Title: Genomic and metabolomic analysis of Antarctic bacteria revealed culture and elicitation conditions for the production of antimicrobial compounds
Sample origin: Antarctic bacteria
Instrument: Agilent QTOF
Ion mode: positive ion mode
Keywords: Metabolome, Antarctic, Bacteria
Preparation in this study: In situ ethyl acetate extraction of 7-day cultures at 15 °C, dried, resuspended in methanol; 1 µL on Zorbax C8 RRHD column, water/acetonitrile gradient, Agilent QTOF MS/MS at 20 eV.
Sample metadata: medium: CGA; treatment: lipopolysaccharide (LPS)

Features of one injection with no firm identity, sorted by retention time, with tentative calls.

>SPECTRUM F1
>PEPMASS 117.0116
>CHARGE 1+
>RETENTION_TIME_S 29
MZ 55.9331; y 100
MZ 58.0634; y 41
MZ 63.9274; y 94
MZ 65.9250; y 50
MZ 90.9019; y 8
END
Reads as inorganic or metal-containing ion.

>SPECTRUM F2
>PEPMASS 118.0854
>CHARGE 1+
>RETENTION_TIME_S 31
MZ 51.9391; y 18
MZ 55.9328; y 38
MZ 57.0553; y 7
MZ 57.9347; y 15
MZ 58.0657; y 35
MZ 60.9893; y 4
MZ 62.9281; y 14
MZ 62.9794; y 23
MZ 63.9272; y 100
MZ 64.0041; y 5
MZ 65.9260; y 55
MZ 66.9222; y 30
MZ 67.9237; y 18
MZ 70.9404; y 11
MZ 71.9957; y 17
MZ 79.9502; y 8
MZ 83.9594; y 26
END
Mass differences fit C2H4O2 to 58.0657. The ion is C5H12NO2+. This scan alone may not settle the call. Much of the strong signal is not assigned to this ion.

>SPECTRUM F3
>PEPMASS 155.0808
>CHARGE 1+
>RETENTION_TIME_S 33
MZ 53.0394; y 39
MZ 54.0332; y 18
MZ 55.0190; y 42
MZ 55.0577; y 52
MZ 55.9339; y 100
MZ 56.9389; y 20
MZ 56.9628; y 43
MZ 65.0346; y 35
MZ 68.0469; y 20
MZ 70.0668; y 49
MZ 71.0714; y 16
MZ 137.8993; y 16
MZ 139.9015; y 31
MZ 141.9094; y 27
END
Peaks explained: 55.0190 C3H3O+, 53.0394 C4H5+. Ion C7H11N2O2+, likely [M+H]+ of C7H10N2O2; structure open. Much of the strong signal is not assigned to this ion.

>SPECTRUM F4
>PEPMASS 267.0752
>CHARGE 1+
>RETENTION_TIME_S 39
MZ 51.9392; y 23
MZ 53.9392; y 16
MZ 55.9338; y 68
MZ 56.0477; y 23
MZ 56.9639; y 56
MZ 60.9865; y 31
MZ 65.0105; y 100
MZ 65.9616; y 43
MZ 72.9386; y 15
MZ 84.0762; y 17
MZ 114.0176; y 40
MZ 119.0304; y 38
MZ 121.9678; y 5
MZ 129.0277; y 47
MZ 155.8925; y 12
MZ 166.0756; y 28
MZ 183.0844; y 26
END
Best ion formula, uncertain: C15H11N2O3+. This scan alone may not settle the call. Much of the strong signal is not assigned to this ion.

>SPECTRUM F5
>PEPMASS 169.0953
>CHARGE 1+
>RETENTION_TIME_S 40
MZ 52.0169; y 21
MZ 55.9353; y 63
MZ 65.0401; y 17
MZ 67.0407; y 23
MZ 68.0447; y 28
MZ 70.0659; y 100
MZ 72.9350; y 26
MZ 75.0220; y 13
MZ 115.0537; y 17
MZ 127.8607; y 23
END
The ion is C8H13N2O2+. This scan alone may not settle the call.

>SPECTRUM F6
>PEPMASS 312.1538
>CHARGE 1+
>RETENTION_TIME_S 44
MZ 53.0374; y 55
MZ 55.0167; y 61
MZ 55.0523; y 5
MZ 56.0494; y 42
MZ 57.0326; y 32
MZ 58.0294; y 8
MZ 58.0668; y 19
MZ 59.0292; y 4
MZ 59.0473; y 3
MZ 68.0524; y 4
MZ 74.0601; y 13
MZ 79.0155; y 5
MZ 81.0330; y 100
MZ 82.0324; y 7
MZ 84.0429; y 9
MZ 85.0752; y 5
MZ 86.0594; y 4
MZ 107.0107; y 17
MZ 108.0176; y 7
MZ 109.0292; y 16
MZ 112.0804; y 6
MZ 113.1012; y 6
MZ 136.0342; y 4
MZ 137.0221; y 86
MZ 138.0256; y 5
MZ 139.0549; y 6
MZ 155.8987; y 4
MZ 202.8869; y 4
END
By mass alone: 74.0601 C3H8NO+, 58.0294 C2H4NO+, 57.0326 C3H5O+, 56.0494 C3H6N+, 55.0167 C3H3O+. Ranked ion formulas (unconfirmed): C14H22N3O5+ (84% of fragment height). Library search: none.

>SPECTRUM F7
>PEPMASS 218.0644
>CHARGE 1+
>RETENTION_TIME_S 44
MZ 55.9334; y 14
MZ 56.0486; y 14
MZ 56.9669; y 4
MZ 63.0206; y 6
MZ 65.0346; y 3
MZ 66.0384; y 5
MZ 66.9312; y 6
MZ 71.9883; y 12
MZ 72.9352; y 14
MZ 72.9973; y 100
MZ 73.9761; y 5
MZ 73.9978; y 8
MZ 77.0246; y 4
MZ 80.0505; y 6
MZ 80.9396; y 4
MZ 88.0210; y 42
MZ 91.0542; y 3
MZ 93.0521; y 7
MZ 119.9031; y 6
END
By mass alone: 80.0505 C5H6N+, 56.0486 C3H6N+. Ranked ion formulas (unconfirmed): C12H12NOS+ (43% of fragment height). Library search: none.

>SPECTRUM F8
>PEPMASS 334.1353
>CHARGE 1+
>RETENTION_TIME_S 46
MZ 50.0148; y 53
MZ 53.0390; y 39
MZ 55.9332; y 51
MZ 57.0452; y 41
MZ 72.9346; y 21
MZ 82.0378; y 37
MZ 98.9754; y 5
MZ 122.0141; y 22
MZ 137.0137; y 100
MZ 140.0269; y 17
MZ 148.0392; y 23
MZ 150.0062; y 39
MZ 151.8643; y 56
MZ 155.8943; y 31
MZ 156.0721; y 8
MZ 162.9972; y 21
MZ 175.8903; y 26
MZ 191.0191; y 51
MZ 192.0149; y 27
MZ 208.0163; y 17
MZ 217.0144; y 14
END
By mass alone: 57.0452 C2H5N2+, 53.0390 C4H5+. Formula: undetermined. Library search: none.

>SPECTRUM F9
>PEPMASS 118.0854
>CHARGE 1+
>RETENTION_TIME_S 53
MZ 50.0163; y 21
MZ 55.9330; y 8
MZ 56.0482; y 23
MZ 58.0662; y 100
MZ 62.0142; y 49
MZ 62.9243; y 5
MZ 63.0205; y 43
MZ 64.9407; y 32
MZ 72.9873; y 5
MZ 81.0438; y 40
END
Fragment formulas: 58.0662 C3H8N+, 56.0482 C3H6N+. Best ion formula, uncertain: C5H12NO2+.

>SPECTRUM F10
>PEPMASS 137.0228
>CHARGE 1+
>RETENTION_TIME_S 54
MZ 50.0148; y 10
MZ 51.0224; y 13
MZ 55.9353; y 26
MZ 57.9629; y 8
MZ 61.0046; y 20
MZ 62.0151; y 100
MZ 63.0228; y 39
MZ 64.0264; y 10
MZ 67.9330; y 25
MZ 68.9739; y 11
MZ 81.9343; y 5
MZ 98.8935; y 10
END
Mass differences fit C2H2O3 to 63.0228, C3H2O3 to 51.0224. Ion C7H5O3+, likely [M+H]+ of C7H4O3; structure open. This scan alone may not settle the call.
Ranked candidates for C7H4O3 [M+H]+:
  2,3-dihydroxybicyclo[4.1.0]hepta-1(6),2,4-trien-7-one, O=c1c2ccc(O)c(O)c12 (8%)
  O=C1Oc2cccc(O)c21 (in silico) (6%)
  1,2-benzodioxol-3-one, O=c1ooc2ccccc12 (5%)
  2,5-dihydroxybicyclo[4.1.0]hepta-1,3,5-trien-7-one, O=c1c2c(O)ccc(O)c12 (5%)
  none of these (76%)

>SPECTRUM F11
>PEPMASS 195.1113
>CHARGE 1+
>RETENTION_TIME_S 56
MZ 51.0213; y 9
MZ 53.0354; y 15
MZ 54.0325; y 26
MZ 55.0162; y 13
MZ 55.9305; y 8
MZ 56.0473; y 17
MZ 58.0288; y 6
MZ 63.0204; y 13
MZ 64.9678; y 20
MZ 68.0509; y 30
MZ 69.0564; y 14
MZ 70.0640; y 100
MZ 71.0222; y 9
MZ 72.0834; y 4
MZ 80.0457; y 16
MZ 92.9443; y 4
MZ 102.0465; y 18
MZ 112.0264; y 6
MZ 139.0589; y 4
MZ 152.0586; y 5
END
Fragment formulas: 70.0640 C4H8N+, 68.0509 C4H6N+, 54.0325 C3H4N+. [M+H]+ of C10H14N2O2; a weak lead is O=C1C2CCCN2C(=O)C2CCCN12 or something close to it.
Ranked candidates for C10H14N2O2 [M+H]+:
  O=C1C2CCCN2C(=O)C2CCCN12 (57%)
  C=CCC1NC(=O)C2CCCN2C1=O (4%)
  none of these (39%)

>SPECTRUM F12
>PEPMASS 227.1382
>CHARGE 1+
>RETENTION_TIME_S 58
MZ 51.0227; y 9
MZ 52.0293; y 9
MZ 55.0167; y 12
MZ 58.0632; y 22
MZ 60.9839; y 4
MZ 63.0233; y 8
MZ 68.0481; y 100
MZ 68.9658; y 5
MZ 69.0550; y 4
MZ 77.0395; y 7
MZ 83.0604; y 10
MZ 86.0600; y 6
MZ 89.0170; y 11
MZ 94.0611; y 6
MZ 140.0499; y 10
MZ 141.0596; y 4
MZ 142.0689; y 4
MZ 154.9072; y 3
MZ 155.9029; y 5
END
Ion C11H19N2O3+, likely [M+H]+ of C11H18N2O3; structure open. Class: Carboxylic acids and derivatives.

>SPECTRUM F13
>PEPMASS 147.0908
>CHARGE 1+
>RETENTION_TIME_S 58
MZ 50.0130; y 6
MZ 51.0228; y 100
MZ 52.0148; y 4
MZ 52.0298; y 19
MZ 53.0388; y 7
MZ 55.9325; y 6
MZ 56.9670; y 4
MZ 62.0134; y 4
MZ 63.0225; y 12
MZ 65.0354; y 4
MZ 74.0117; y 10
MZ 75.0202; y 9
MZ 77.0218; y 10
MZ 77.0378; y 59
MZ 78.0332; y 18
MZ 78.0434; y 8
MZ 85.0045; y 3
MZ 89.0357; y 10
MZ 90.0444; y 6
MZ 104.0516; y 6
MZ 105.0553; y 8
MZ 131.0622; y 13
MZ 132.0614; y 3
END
[M+H]+ of C9H10N2; best candidate, uncertain: Dimethylbenzimidazole, Cc1cc2nc[nH]c2cc1C.
Ranked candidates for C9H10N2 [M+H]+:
  Dimethylbenzimidazole, Cc1cc2nc[nH]c2cc1C (51%)
  1,3-Dimethylpyrrolo[1,2-a]pyrazine, Cc1cn2cccc2c(C)n1 (6%)
  3,4-Dimethylpyrrolo[1,2-a]pyrazine, Cc1ncc2cccn2c1C (5%)
  none of these (38%)

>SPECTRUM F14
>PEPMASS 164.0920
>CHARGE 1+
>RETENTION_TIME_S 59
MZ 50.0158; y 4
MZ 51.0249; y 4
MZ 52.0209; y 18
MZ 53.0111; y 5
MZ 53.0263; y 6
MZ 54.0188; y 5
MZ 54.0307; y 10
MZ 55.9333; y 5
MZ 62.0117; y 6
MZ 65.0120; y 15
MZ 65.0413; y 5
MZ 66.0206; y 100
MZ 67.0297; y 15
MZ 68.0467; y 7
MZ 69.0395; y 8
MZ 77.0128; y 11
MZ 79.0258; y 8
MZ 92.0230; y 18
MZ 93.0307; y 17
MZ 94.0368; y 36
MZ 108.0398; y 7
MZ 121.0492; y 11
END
[M+H]+ of C7H9N5; best candidate, uncertain: 6-dimethylaminopurine, CN(C)c1ncnc2nc[nH]c12. This scan alone may not settle the call.
Ranked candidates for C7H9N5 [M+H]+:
  6-dimethylaminopurine, CN(C)c1ncnc2nc[nH]c12 (51%)
  N,N-dimethylpurin-4-amine, CN(C)C12N=CN=CC1=NC=N2 (4%)
  none of these (45%)

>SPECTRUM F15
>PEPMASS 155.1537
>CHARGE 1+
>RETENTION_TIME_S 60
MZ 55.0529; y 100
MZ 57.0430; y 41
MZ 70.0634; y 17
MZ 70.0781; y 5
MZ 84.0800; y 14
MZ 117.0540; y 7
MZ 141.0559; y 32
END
Assigned ions: 84.0800 C5H10N+, 70.0634 C4H8N+, 57.0430 C2H5N2+, 55.0529 C4H7+. Ion C9H19N2+, likely [M+H]+ of C9H18N2; structure open.
Ranked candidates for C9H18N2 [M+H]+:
  1-(cyclopropylmethyl)piperidin-4-amine, NC1CCN(CC2CC2)CC1 (11%)
  none of these (89%)

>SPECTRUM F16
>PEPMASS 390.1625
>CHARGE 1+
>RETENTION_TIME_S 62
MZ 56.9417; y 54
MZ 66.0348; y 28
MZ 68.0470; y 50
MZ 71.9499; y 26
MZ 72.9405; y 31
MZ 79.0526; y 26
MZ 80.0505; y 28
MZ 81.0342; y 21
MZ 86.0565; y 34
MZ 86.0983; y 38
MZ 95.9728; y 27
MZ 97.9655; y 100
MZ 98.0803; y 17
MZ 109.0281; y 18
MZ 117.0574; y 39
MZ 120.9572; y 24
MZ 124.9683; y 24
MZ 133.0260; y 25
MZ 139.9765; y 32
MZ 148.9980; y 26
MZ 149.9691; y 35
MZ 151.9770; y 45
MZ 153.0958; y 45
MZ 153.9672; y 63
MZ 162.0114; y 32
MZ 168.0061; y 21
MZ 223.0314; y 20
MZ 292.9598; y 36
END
Best ion formula, uncertain: C17H25N3NaO6+. This ion alone may not settle the call. Much of the strong signal is not assigned to this ion.

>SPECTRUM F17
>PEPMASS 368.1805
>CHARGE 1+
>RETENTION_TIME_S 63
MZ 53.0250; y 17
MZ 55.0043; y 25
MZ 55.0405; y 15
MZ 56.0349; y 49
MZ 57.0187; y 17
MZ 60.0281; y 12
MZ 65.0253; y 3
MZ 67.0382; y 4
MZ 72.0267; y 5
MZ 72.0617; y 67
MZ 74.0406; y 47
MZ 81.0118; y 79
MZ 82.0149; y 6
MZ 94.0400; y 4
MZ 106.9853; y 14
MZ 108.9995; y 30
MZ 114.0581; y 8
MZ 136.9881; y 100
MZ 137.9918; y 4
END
Best ion formula, uncertain: C17H26N3O6+. This scan alone may not settle the call. Much of the strong signal is not assigned to this ion.

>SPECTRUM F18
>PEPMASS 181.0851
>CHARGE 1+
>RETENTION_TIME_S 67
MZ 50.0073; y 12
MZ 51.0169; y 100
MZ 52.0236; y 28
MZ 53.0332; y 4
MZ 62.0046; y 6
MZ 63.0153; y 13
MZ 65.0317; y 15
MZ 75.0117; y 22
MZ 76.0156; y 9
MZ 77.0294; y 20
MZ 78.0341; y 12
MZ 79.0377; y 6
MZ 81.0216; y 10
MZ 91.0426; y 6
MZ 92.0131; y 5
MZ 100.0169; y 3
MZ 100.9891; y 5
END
Best ion formula, uncertain: C10H13O3+. Much of the strong signal is not assigned to this ion.

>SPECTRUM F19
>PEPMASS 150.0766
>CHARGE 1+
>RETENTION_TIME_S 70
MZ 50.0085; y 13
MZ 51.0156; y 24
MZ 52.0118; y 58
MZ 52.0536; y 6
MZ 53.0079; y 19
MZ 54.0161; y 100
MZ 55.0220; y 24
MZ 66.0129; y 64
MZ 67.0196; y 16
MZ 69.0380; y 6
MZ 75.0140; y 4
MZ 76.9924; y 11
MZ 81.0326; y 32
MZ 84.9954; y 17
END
Best ion formula, uncertain: C6H8N5+. This scan alone may not settle the call. Much of the strong signal is not assigned to this ion.
